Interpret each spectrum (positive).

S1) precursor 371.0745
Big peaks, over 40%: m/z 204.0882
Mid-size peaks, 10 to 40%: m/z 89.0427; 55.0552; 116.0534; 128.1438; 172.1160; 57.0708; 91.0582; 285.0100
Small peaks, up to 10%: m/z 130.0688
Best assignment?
Fragments with one fitting formula: 128.1438 C8H18N+, 57.0708 C4H9+, 55.0552 C4H7+. Tentative formulas, best first: C15H19N2O5S2+ (85% of fragment height). RT 2289 s.

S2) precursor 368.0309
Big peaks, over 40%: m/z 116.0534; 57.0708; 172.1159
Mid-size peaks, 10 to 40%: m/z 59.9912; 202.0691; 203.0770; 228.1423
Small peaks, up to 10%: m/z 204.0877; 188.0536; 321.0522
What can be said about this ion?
Fragments with one fitting formula: 57.0708 C4H9+. Tentative formulas, best first: C16H19BrNO2S+ (77% of fragment height). RT 2289 s.

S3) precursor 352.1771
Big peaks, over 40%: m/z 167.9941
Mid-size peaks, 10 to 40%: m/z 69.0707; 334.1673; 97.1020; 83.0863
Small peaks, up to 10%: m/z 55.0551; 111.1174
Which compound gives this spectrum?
Tentatively 1-(1,3-benzothiazol-2-ylsulfanyl)dodecan-2-ol, CCCCCCCCCCC(O)CSc1nc2ccccc2s1 or a related isomer (C19H29NOS2, [M+H]+). Likely class: Benzothiazoles. RT 2289 s.
Peaks:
m/z 55.0551 C4H7+
m/z 69.0707 C5H9+
m/z 83.0863 C6H11+
m/z 97.1020 C7H13+
m/z 111.1174 C8H15+
m/z 167.9941 C7H6NS2+ (C12H24O lost)
m/z 334.1673 C19H28NS2+ (H2O lost)
Possible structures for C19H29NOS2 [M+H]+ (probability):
1-(1,3-benzothiazol-2-ylsulfanyl)dodecan-2-ol, CCCCCCCCCCC(O)CSc1nc2ccccc2s1 (29%)
CCCCCCCCCC(C)(O)CSc1nc2ccccc2s1 (in silico) (3%)
none of these (68%)

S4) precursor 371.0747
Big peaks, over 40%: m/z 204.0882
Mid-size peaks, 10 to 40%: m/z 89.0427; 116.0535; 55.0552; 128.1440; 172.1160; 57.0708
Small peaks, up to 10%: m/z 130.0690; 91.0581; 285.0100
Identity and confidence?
Fragments with one fitting formula: 128.1440 C8H18N+, 57.0708 C4H9+, 55.0552 C4H7+. RT 2290 s.

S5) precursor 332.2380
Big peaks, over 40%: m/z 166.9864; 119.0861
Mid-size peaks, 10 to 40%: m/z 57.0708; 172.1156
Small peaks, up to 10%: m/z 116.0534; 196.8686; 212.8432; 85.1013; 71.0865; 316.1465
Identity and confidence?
Fragments with one fitting formula: 119.0861 C9H11+, 85.1013 C6H13+, 71.0865 C5H11+, 57.0708 C4H9+. RT 2290 s.

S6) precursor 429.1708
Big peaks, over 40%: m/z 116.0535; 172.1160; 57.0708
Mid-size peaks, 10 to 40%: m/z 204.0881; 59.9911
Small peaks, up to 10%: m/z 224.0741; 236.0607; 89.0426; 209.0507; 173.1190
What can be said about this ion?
Fragments with one fitting formula: 57.0708 C4H9+. RT 2291 s.

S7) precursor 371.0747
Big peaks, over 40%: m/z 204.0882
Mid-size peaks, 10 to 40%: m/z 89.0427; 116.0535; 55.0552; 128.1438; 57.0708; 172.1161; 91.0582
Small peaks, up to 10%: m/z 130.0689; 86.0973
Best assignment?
Fragments with one fitting formula: 128.1438 C8H18N+, 86.0973 C5H12N+, 57.0708 C4H9+, 55.0552 C4H7+. RT 2291 s.

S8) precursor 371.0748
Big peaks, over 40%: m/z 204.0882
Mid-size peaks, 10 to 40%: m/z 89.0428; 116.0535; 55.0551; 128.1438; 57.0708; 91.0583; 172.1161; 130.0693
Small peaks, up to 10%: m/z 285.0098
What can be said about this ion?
Fragments with one fitting formula: 128.1438 C8H18N+, 57.0708 C4H9+, 55.0551 C4H7+. RT 2292 s.

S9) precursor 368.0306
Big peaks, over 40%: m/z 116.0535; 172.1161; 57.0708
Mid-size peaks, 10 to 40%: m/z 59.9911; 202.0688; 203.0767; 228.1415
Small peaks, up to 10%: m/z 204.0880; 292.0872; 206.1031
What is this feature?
Fragments with one fitting formula: 57.0708 C4H9+. Tentative formulas, best first: C16H19BrNO2S+ (70% of fragment height). RT 2293 s.

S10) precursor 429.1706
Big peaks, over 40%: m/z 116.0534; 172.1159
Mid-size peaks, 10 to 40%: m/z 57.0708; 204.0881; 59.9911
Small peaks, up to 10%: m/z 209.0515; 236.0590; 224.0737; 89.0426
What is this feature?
Fragments with one fitting formula: 57.0708 C4H9+. Tentative formulas, best first: C19H29N2O7S+ (80% of fragment height). RT 2293 s.

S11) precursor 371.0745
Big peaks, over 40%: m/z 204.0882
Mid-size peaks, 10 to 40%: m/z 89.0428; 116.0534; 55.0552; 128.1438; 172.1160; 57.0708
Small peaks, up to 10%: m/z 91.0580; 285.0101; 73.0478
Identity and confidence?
Fragments with one fitting formula: 128.1438 C8H18N+, 57.0708 C4H9+, 55.0552 C4H7+. Tentative formulas, best first: C15H19N2O5S2+ (85% of fragment height). RT 2293 s.

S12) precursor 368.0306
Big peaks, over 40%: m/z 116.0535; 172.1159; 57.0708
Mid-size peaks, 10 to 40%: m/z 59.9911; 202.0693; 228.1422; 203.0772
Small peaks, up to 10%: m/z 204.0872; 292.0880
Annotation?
Fragments with one fitting formula: 57.0708 C4H9+. Tentative formulas, best first: C16H19BrNO2S+ (77% of fragment height). RT 2294 s.

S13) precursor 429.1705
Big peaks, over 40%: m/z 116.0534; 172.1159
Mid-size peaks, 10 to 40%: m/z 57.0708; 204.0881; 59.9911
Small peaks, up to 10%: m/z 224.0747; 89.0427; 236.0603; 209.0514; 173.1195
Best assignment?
Fragments with one fitting formula: 57.0708 C4H9+. Tentative formulas, best first: C19H29N2O7S+ (92% of fragment height). RT 2294 s.

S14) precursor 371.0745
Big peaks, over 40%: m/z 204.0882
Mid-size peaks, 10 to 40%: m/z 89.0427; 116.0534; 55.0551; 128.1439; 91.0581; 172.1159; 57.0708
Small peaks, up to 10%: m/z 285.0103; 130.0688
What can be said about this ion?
Fragments with one fitting formula: 128.1439 C8H18N+, 57.0708 C4H9+, 55.0551 C4H7+. RT 2295 s.

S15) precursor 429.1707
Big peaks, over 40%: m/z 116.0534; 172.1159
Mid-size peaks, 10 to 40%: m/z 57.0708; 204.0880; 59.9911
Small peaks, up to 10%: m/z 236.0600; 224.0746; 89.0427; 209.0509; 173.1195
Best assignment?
Fragments with one fitting formula: 57.0708 C4H9+. Tentative formulas, best first: C19H29N2O7S+ (93% of fragment height). RT 2295 s.

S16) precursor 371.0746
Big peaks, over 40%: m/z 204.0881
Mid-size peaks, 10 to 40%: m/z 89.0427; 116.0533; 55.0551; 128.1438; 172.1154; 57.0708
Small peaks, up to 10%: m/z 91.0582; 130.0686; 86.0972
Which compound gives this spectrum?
Fragments with one fitting formula: 128.1438 C8H18N+, 86.0972 C5H12N+, 57.0708 C4H9+, 55.0551 C4H7+. RT 2296 s.

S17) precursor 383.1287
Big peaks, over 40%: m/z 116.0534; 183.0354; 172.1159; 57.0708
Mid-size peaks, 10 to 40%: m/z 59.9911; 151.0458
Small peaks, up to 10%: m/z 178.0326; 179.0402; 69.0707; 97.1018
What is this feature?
Fragments with one fitting formula: 57.0708 C4H9+. Tentative formulas, best first: C17H23N2O6S+ (94% of fragment height). RT 2296 s.

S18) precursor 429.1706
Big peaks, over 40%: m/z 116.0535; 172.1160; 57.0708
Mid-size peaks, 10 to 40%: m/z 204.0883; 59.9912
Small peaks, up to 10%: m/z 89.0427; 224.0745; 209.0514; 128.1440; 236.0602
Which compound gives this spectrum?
Fragments with one fitting formula: 57.0708 C4H9+. Tentative formulas, best first: C19H29N2O7S+ (94% of fragment height). RT 2297 s.

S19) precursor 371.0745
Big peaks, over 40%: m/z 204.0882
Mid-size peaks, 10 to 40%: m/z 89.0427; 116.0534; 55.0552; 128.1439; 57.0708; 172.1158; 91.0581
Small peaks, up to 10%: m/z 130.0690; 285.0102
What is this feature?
Fragments with one fitting formula: 128.1439 C8H18N+, 57.0708 C4H9+, 55.0552 C4H7+. RT 2297 s.

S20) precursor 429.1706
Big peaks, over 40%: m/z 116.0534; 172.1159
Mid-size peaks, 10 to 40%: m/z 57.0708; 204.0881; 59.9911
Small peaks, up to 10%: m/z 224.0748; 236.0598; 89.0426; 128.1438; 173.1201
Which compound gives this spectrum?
Fragments with one fitting formula: 57.0708 C4H9+. RT 2298 s.

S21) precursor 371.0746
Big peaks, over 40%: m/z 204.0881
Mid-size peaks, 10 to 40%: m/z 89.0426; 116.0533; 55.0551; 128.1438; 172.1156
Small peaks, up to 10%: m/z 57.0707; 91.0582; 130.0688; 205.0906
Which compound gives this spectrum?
Fragments with one fitting formula: 128.1438 C8H18N+, 57.0707 C4H9+, 55.0551 C4H7+. RT 2298 s.

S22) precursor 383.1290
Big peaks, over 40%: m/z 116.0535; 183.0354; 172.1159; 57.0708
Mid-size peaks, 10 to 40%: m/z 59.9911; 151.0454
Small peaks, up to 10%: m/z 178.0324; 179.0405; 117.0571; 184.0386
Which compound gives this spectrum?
Fragments with one fitting formula: 57.0708 C4H9+. RT 2298 s.

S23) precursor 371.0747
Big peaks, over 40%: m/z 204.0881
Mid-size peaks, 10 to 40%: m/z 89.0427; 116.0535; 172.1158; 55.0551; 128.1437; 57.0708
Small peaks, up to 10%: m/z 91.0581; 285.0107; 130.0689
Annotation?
Fragments with one fitting formula: 128.1437 C8H18N+, 57.0708 C4H9+, 55.0551 C4H7+. RT 2299 s.

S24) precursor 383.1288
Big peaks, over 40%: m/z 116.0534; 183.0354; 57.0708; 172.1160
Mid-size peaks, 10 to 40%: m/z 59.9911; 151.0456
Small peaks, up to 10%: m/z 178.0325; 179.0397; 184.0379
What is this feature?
Fragments with one fitting formula: 57.0708 C4H9+. Tentative formulas, best first: C17H23N2O6S+ (93% of fragment height). RT 2300 s.

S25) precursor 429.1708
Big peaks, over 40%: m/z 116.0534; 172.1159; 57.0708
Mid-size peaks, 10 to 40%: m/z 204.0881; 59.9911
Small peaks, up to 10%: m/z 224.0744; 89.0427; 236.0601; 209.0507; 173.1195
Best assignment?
Fragments with one fitting formula: 57.0708 C4H9+. RT 2300 s.

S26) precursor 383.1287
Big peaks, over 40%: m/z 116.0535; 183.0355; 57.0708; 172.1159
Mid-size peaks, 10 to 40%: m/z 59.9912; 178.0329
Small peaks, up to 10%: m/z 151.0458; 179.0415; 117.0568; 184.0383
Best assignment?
Fragments with one fitting formula: 57.0708 C4H9+. RT 2301 s.

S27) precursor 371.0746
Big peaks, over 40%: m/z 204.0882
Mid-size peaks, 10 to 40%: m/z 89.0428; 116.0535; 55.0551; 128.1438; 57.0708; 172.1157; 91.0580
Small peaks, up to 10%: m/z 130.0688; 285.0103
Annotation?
Fragments with one fitting formula: 128.1438 C8H18N+, 57.0708 C4H9+, 55.0551 C4H7+. RT 2301 s.

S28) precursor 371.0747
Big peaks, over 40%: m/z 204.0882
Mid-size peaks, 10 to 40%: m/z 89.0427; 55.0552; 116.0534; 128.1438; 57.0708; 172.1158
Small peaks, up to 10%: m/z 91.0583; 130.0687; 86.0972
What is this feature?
Fragments with one fitting formula: 128.1438 C8H18N+, 86.0972 C5H12N+, 57.0708 C4H9+, 55.0552 C4H7+. RT 2302 s.

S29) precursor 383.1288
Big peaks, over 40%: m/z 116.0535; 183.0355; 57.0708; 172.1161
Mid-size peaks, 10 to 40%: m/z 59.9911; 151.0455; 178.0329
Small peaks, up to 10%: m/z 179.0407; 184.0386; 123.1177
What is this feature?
Fragments with one fitting formula: 57.0708 C4H9+. RT 2302 s.

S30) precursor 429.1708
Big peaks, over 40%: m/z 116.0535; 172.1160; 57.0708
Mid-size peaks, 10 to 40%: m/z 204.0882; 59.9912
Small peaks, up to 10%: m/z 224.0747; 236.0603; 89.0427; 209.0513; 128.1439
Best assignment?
Fragments with one fitting formula: 57.0708 C4H9+. RT 2302 s.

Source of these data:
Source given for the study: environmental samples
Method: hydroxyl derivatization
Dataset: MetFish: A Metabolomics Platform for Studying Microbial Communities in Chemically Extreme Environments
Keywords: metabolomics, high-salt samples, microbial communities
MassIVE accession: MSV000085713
